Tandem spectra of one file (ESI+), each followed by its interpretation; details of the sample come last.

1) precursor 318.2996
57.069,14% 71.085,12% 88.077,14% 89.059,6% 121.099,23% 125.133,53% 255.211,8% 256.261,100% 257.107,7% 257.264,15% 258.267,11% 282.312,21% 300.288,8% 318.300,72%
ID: Tentative composition C18H40NO3+. Eluted at 619 s.

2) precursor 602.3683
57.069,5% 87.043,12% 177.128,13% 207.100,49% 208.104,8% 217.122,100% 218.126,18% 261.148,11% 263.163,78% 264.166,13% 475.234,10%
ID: [M+NH4]+ of C34H48O8; a weak lead is Cc1cc(CCC(=O)OCCOCCOCCOC(=O)CCc2cc(C)c3c(c2)C(C)(C)C3O)cc(C(C)(C)C)c1O or something close to it. (p = 0.51). Eluted at 325 s.
Assigned peaks: 87.043 C4H7O2+ | 177.128 C12H17O+ | 217.122 C14H17O2+ | 261.148 C16H21O3+ | 263.163 C16H23O3+ | 475.234 C26H35O8+

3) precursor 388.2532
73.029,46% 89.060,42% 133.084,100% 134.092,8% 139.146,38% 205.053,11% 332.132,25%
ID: Tentative composition C16H38NO9+. Some main peaks are unassigned, so the spectrum may be mixed. Eluted at 235 s.

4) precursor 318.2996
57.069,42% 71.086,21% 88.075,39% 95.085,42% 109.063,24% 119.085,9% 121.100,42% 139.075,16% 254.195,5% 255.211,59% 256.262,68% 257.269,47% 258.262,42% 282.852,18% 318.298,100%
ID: By mass alone: 95.085 C7H11+, 88.075 C4H10NO+, 71.086 C5H11+, 57.069 C4H9+. No confident formula. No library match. Eluted at 289 s.

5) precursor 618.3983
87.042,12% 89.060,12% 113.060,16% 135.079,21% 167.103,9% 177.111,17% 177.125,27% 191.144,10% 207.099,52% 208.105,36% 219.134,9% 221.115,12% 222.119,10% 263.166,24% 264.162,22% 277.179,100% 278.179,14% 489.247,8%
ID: By mass alone: 113.060 C6H9O2+, 89.060 C4H9O2+. No confident formula. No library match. Eluted at 398 s.

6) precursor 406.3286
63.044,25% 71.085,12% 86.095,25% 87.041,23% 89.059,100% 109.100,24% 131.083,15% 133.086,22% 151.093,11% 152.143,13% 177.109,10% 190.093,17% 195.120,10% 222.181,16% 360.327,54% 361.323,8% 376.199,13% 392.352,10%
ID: By mass alone: 152.143 C10H18N+, 89.059 C4H9O2+, 71.085 C5H11+, 63.044 C2H7O2+. Possible markers: 89.059 (polyethylene glycol unit). No confident formula. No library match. Eluted at 476 s.

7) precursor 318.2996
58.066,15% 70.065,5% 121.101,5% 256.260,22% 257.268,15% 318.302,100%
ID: Tentative composition C18H40NO3+. Eluted at 736 s.

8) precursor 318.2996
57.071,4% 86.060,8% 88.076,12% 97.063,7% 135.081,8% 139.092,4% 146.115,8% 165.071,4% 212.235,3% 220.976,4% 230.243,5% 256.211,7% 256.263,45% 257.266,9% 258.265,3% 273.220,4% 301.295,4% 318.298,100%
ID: Tentative composition C18H40NO3+. (p = 0.64). Eluted at 560 s.
Assigned peaks: 86.060 C4H8NO+ | 88.076 C4H10NO+ | 256.263 C16H34NO+ (C2H6O2 lost) | 318.298 precursor

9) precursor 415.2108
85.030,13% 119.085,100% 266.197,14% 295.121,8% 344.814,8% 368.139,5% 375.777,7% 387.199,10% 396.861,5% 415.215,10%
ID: Tentative composition C24H31O6+. A better scan would help confirm this. (p = 0.89). Eluted at 273 s.
Assigned peaks: 119.085 C9H11+ | 415.215 precursor

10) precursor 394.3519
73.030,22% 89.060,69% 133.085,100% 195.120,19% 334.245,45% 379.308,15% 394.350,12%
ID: Tentative composition C21H48NO5+. This spectrum alone may not be enough to confirm it. (p = 0.53). Eluted at 822 s.

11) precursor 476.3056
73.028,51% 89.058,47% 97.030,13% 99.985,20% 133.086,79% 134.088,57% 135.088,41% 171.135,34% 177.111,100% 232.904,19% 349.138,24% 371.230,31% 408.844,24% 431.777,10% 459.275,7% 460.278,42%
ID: Tentative composition C20H46NO11+. Eluted at 240 s.

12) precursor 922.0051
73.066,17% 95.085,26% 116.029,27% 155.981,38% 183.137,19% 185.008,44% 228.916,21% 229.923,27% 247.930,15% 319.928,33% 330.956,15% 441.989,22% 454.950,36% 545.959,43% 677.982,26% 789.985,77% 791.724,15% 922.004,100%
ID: By mass alone: 95.085 C7H11+. No confident formula. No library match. Eluted at 414 s.

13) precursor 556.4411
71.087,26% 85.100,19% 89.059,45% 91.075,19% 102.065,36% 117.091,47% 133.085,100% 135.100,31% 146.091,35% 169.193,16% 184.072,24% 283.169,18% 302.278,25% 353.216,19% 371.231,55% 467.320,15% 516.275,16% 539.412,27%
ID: C28H62NO9+; most likely C28H58O9 as [M+NH4]+. No structure assigned. Eluted at 386 s.

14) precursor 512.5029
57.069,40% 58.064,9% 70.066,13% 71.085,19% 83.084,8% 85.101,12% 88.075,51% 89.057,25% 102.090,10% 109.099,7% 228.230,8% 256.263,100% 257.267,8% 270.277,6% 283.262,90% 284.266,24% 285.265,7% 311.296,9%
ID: Composition C32H66NO3+; not identified further. A better scan would help confirm this. (p = 0.90). Eluted at 441 s.
Assigned peaks: 57.069 C4H9+ | 71.085 C5H11+ | 85.101 C6H13+ | 256.263 C16H34NO+ | 283.262 C18H35O2+ | 311.296 C20H39O2+

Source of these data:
Organism: Tunicata
Acquired on: 6545 Q-TOF LC/MS
Preparation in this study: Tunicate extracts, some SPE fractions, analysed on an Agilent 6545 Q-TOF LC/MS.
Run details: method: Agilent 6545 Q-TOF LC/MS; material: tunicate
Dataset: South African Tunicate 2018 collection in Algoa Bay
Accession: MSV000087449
